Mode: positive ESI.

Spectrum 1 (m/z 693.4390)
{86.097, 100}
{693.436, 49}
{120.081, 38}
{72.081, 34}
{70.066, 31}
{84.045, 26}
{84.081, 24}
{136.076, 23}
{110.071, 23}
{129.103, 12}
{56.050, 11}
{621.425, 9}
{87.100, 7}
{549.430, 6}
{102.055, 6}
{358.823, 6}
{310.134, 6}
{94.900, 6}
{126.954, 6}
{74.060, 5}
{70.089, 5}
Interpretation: Low-mass fragments fit 136.076 C8H10NO+, 120.081 C8H10N+, 110.071 C5H8N3+, 102.055 C4H8NO2+, 86.097 C5H12N+, 84.081 C5H10N+, 84.045 C4H6NO+, 74.060 C3H8NO+, 72.081 C4H10N+, 70.066 C4H8N+, 56.050 C3H6N+. Commonly read as 136.076 (tyrosine immonium), 120.081 (phenylalanine immonium), 110.071 (histidine immonium), though other structures fit. No formula scored well. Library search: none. RT 5.5 min.

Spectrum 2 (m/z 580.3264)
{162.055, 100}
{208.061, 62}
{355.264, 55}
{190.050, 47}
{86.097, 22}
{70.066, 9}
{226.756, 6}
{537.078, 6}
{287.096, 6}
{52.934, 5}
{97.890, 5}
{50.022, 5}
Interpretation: Low-mass fragments fit 86.097 C5H12N+, 70.066 C4H8N+. Commonly read as 86.097 (leucine or isoleucine immonium), though other structures fit. Ranked ion formulas (unconfirmed): C34H46NO7+ 0.48; C27H51NO10P+ 0.17. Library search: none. RT 5.5 min.

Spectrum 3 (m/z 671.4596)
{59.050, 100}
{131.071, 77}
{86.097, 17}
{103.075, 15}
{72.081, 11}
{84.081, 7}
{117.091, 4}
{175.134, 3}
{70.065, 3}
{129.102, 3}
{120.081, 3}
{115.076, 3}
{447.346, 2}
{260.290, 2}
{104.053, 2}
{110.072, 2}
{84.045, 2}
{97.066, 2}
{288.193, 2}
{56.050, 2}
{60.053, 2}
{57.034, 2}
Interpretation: Low-mass fragments fit 131.071 C6H11O3+, 103.075 C5H11O2+, 86.097 C5H12N+, 84.081 C5H10N+, 72.081 C4H10N+, 59.050 C3H7O+. Commonly read as 86.097 (leucine or isoleucine immonium), though other structures fit. Ranked ion formulas (unconfirmed): C34H63N4O9+ 0.18. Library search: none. RT 5.5 min.

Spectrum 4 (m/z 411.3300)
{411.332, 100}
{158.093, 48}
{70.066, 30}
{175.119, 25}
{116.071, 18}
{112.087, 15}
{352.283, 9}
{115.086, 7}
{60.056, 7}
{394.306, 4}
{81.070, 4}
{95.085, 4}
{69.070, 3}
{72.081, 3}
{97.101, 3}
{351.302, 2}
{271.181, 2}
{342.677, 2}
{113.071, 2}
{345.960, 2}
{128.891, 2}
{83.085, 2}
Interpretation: Low-mass fragments fit 158.093 C6H12N3O2+, 116.071 C5H10NO2+, 115.086 C5H11N2O+, 112.087 C5H10N3+, 97.101 C7H13+, 95.085 C7H11+, 81.070 C6H9+, 72.081 C4H10N+, 70.066 C4H8N+, 69.070 C5H9+. Commonly read as 70.066 (proline immonium), though other structures fit. No formula scored well. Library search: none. RT 5.6 min.

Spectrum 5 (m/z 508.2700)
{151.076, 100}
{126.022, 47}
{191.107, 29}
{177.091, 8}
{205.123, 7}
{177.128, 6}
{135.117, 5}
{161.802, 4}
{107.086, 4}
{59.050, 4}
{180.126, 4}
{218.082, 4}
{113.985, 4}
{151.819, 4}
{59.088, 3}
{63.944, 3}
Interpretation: Ion formula probably C22H46KNO7P+. The selected precursor is its M+2 isotope peak. RT 5.6 min.

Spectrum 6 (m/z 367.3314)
{367.332, 100} "precursor"
{350.306, 92} "C22H40NO2+ loss of NH3"
{72.081, 61} "C4H10N+"
{349.147, 7}
{95.086, 7} "C7H11+"
{351.314, 7}
{98.060, 5} "C5H8NO+"
{81.070, 5} "C6H9+"
{69.070, 4} "C5H9+"
{312.864, 4}
{286.060, 4}
{55.055, 4} "C4H7+"
{59.052, 3}
Interpretation: Tentatively the lipid FA 18:2;O amide of putrescine (C22H42N2O2, [M+H]+). RT 5.6 min.

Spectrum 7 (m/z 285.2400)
{285.242, 100} "precursor"
{57.070, 33} "C4H9+"
{71.086, 25} "C5H11+"
{85.102, 11} "C6H13+"
{109.101, 9} "C8H13+"
{95.086, 9} "C7H11+"
{67.055, 8} "C5H7+"
{97.101, 7} "C7H13+"
{81.070, 6} "C6H9+"
{57.034, 6} "C3H5O+"
{277.025, 6}
{239.256, 5}
{69.070, 5} "C5H9+"
{91.931, 5}
{98.981, 4}
Interpretation: Ion formula probably C17H33O3+. RT 5.6 min.

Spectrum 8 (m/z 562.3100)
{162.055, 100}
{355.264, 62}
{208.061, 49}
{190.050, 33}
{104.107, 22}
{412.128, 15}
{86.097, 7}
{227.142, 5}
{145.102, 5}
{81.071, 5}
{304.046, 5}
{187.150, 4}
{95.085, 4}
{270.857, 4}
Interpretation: Low-mass fragments fit 104.107 C5H14NO+, 86.097 C5H12N+. Commonly read as 104.107 (choline), though other structures fit. No formula scored well. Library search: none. RT 5.6 min.

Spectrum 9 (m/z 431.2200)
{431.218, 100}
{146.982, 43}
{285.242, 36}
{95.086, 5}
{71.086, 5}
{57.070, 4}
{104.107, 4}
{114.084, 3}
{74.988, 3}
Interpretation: Low-mass fragments fit 104.107 C5H14NO+, 95.086 C7H11+, 71.086 C5H11+, 57.070 C4H9+. No formula scored well. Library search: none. RT 5.6 min.

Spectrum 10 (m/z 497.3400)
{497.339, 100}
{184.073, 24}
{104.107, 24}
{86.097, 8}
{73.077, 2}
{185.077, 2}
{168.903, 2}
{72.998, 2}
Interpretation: Low-mass fragments fit 104.107 C5H14NO+, 86.097 C5H12N+, 73.077 C3H9N2+. Commonly read as 104.107 (choline), though other structures fit. Ranked ion formulas (unconfirmed): C27H49N2O4S+ 0.10. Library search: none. RT 5.7 min.

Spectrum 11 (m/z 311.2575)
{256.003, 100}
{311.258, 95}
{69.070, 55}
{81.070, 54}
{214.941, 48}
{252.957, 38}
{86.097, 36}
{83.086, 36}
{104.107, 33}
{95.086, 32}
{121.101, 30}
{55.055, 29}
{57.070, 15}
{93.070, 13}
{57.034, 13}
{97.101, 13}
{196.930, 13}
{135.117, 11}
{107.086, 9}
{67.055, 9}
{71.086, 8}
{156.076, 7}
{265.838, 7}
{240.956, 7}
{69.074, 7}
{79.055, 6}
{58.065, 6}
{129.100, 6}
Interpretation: Low-mass fragments fit 135.117 C10H15+, 121.101 C9H13+, 107.086 C8H11+, 104.107 C5H14NO+, 97.101 C7H13+, 95.086 C7H11+, 93.070 C7H9+, 86.097 C5H12N+, 83.086 C6H11+, 81.070 C6H9+, 79.055 C6H7+, 71.086 C5H11+, 69.070 C5H9+, 67.055 C5H7+, 58.065 C3H8N+, 57.070 C4H9+, 57.034 C3H5O+, 55.055 C4H7+. Commonly read as 104.107 (choline), 86.097 (leucine or isoleucine immonium), though other structures fit. No formula scored well. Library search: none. RT 5.7 min.

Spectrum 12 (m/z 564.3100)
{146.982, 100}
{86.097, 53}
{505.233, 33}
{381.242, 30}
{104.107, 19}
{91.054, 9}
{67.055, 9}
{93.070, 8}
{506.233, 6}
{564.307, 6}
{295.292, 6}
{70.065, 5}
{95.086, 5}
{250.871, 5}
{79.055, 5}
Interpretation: Low-mass fragments fit 104.107 C5H14NO+, 95.086 C7H11+, 93.070 C7H9+, 91.054 C7H7+, 86.097 C5H12N+, 70.065 C4H8N+, 67.055 C5H7+. Commonly read as 104.107 (choline), 86.097 (leucine or isoleucine immonium), though other structures fit. No formula scored well. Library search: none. RT 5.7 min.

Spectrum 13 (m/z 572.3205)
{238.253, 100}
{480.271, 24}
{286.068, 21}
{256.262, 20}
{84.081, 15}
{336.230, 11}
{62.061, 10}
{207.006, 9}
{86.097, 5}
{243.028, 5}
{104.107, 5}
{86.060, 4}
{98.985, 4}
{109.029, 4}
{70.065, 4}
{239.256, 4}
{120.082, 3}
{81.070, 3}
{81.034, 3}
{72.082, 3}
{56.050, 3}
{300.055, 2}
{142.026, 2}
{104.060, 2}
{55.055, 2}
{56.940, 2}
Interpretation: Low-mass fragments fit 86.097 C5H12N+, 84.081 C5H10N+, 62.061 C2H8NO+. No formula scored well. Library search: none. RT 5.7 min.

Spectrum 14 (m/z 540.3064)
{104.107, 100} "C5H14NO+"
{481.233, 31} "C23H39NaO7P+ loss of C3H9N"
{146.982, 24} "C2H5NaO4P+"
{86.097, 21} "C5H12N+"
{540.306, 4} "precursor"
{482.238, 3}
{335.259, 3}
{95.086, 2}
{81.070, 2}
{105.110, 2}
{93.070, 2}
{67.055, 2}
{357.241, 2}
{79.054, 1}
{69.070, 1}
{60.081, 1}
{121.102, 1}
Interpretation: Ion C26H48NNaO7P+, likely [M+Na]+ of C26H48NO7P; structure open. Class: Glycerophospholipids. RT 5.7 min.

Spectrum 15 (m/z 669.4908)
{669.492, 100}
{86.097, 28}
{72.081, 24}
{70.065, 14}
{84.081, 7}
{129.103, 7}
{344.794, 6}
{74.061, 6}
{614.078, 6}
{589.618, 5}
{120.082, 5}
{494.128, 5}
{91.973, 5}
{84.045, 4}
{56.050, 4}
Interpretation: Low-mass fragments fit 120.082 C8H10N+, 86.097 C5H12N+, 84.081 C5H10N+, 84.045 C4H6NO+, 74.061 C3H8NO+, 72.081 C4H10N+, 70.065 C4H8N+, 56.050 C3H6N+. Commonly read as 120.082 (phenylalanine immonium), 86.097 (leucine or isoleucine immonium), 84.081 (lysine or pipecolate immonium), though other structures fit. No formula scored well. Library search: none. RT 5.7 min.

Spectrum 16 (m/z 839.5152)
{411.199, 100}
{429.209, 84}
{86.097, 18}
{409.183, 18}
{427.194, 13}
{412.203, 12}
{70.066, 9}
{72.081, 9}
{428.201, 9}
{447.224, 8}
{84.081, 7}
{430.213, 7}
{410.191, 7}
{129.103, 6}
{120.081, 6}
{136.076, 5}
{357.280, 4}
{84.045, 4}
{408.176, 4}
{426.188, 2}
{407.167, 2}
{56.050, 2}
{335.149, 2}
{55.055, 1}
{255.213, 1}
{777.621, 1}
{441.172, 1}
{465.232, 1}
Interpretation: Low-mass fragments fit 136.076 C8H10NO+, 120.081 C8H10N+, 86.097 C5H12N+, 84.081 C5H10N+, 72.081 C4H10N+, 70.066 C4H8N+. Commonly read as 86.097 (leucine or isoleucine immonium), though other structures fit. No formula scored well. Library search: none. RT 5.7 min.

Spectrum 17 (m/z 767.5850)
{357.280, 100} "C24H37O2+"
{339.268, 12} "C24H35O+"
{358.283, 12}
{215.180, 9} "C16H23+"
{135.117, 9} "C10H15+"
{86.097, 8}
{195.138, 8} "C12H19O2+"
{161.133, 7} "C12H17+"
{221.154, 7} "C14H21O2+"
{243.211, 7} "C18H27+"
{321.258, 7} "C24H33+"
{81.070, 7} "C6H9+"
{95.086, 6} "C7H11+"
{175.148, 6} "C13H19+"
{147.117, 6} "C11H15+"
{247.170, 6} "C16H23O2+"
{121.101, 6} "C9H13+"
{107.086, 5} "C8H11+"
{72.081, 5}
{109.102, 5} "C8H13+"
{70.065, 5}
{275.201, 5} "C18H27O2+"
{149.132, 5} "C11H17+"
{261.185, 5} "C17H25O2+"
{189.164, 5} "C14H21+"
{229.195, 4}
{201.164, 4}
{120.081, 4}
Interpretation: [M+H]+ of C48H78O7; a weak lead is CC(CCC(=O)OC1CCC2(C)C(CCC3C2CC(O)C2(C)C(C(C)CCC(=O)O)CCC32)C1)C1CCC2C3CCC4CC(O)CCC4(C)C3CC(O)C12C or something close to it. Class: Steroids and steroid derivatives. RT 5.7 min.

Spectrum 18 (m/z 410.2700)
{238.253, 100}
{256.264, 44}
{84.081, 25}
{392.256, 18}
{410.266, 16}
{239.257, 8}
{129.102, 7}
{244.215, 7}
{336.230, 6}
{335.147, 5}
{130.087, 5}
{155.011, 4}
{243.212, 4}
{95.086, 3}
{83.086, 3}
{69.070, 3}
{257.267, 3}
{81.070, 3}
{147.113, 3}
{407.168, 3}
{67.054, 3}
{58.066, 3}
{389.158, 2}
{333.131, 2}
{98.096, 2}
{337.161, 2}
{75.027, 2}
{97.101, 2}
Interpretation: Ranked ion formulas (unconfirmed): C26H36NO3+ 0.87. If C26H36NO3+: fragment formulas: 243.212 C18H27+, 130.087 C6H12NO2+, 84.081 C5H10N+. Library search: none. RT 5.7 min.

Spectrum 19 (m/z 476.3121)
{104.107, 100} "C5H14NO+"
{417.239, 71} "C19H39NaO6P+ loss of C3H9N"
{82.945, 47}
{86.097, 28} "C5H12N+"
{476.312, 17} "precursor"
{146.982, 9} "C2H5NaO4P+"
{335.259, 8} "C21H35O3+"
{418.243, 6}
{80.948, 5}
{432.222, 5}
{105.111, 4}
{62.060, 2}
{437.264, 2}
{95.086, 2}
{279.142, 2}
{416.229, 1}
{121.101, 1}
{81.070, 1}
{312.260, 1}
{79.055, 1}
{71.074, 1}
{325.174, 1}
Interpretation: Probably LPC O-14:0, C22H48NO6P, as [M+Na]+. RT 5.8 min.

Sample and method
Organism: Mus musculus
Mass spectrometer: Q Exactive
Study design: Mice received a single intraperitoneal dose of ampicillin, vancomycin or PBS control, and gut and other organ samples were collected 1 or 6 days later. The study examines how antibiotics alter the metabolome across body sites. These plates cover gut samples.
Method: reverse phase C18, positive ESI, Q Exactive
Extract: methanol-water (1:1)
Material: colon
Study: ABX 3D Mouse Plates 1-16
Keywords: 3DMouse
MassIVE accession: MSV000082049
